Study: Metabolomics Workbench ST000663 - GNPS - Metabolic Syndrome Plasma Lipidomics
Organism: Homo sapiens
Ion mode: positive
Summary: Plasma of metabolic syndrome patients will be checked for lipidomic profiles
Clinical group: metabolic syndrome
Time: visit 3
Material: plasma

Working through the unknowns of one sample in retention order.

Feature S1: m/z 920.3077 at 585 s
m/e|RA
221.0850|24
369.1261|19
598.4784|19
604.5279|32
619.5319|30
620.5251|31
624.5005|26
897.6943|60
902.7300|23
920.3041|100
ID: Reads as siloxane background ion. A better scan would help confirm this.

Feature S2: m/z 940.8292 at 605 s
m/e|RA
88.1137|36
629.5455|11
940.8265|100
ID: Ion formula C60H110NO6+; adduct and structure open. A better scan would help confirm this.

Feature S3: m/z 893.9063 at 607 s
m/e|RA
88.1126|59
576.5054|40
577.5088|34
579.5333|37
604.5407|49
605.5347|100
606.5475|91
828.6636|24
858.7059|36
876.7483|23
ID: Small ions: 88.1126 C5H14N+. No formula scored well. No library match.

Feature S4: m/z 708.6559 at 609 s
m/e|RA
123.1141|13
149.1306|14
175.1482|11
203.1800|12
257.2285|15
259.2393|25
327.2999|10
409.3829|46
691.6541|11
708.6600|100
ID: No formula scored well. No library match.

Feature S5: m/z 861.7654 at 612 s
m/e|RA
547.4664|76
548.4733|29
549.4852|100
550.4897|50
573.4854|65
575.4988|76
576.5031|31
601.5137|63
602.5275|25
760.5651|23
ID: Best ion formula, uncertain: C53H101N2O6+. This ion alone may not settle the call.
Fragment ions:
602.5275 = C39H70O4+•
601.5137 = C34H69N2O6+
547.4664 = C30H63N2O6+

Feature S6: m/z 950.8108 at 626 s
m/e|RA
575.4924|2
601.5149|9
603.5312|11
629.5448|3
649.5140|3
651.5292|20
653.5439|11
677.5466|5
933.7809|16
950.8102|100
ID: Ion formula C61H108NO6+; adduct and structure open.

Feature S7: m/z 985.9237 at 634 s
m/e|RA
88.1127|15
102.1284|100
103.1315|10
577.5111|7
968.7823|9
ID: Small ions: 102.1284 C6H16N+, 88.1127 C5H14N+. No formula scored well. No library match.

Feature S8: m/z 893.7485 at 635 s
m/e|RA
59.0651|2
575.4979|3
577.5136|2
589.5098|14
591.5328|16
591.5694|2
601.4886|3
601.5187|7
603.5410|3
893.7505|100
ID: Best ion formula, uncertain: C56H102NaO6+.
Fragment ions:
893.7505 = C56H102NaO6+ precursor
577.5136 = C35H70NaO4+
575.4979 = C35H68NaO4+

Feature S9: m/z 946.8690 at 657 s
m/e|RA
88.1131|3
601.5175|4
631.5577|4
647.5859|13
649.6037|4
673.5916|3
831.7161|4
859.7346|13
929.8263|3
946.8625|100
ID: Best ion formula, uncertain: C60H114NO6+. The selected precursor is its M+2 isotope peak.

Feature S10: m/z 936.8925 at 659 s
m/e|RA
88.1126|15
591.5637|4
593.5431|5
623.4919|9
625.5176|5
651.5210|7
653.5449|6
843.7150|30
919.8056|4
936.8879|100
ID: Best ion formula, uncertain: C59H118NO6+.

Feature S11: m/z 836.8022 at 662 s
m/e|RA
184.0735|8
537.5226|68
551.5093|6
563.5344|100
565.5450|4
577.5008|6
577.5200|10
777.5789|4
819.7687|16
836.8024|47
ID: Ion formula C53H106NO5+; adduct and structure open. A better scan would help confirm this.

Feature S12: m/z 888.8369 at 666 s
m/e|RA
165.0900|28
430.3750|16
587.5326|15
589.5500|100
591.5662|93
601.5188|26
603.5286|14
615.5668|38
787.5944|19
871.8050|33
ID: Ion formula C57H110NO5+; adduct and structure open. A better scan would help confirm this.

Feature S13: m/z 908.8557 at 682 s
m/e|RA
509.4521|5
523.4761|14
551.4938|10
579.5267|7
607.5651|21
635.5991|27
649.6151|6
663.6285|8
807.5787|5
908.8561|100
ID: Ion formula C57H114NO6+; adduct and structure open. Class: Glycerolipids. A better scan would help confirm this.
Fragment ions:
908.8561 = C57H114NO6+ precursor
663.6285 = C43H83O4+
649.6151 = C42H81O4+
635.5991 = C41H79O4+
607.5651 = C39H75O4+

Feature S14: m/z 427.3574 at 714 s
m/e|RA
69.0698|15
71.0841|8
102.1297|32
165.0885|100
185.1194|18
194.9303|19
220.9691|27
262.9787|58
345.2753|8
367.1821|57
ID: Best ion formula, uncertain: C29H47O2+. A better scan would help confirm this.

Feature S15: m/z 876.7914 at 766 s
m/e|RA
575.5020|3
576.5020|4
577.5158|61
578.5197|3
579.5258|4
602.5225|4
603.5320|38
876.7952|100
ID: Best ion formula, uncertain: C55H104NO6+.

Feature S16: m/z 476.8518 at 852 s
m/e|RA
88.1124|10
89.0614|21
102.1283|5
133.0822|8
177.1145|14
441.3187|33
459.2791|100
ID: Small ions: 102.1283 C6H16N+, 88.1124 C5H14N+. No formula scored well. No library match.

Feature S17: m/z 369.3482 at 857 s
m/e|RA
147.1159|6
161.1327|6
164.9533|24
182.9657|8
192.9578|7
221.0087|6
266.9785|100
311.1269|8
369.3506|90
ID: Best ion formula, uncertain: C27H45+. The call may need more than this one scan.

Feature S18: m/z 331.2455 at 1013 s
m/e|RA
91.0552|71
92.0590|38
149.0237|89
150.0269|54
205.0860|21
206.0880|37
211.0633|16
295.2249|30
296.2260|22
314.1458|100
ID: Precursor loses 2 H2O to 295.2249. Small ions: 91.0552 C7H7+. No formula scored well. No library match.

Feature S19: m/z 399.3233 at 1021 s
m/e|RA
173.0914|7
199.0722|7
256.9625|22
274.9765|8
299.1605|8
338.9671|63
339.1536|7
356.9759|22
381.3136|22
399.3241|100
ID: Precursor loses H2O to 381.3136. Small ions: 173.0914 C7H13N2O3+. No formula scored well. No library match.

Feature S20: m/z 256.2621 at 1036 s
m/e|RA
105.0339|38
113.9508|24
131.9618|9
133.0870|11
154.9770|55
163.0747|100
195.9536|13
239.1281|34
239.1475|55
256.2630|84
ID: Best ion formula, uncertain: C16H34NO+. The call may need more than this one scan. Some main peaks are unassigned, so the spectrum may be mixed.

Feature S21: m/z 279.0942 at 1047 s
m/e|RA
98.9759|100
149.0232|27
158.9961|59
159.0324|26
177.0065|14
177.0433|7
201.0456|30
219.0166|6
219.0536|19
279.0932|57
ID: Ion formula C18H16OP+; adduct and structure open. Some main peaks are unassigned, so the spectrum may be mixed.

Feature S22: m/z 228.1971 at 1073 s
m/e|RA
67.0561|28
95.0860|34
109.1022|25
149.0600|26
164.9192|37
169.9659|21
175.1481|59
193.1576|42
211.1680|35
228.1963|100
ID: Small ions: 109.1022 C8H13+, 95.0860 C7H11+. No formula scored well. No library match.

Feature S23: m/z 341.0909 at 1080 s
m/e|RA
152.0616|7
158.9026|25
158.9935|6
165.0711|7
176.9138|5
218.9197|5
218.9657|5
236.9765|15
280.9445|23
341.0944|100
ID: Best ion formula, uncertain: C19H18O4P+.
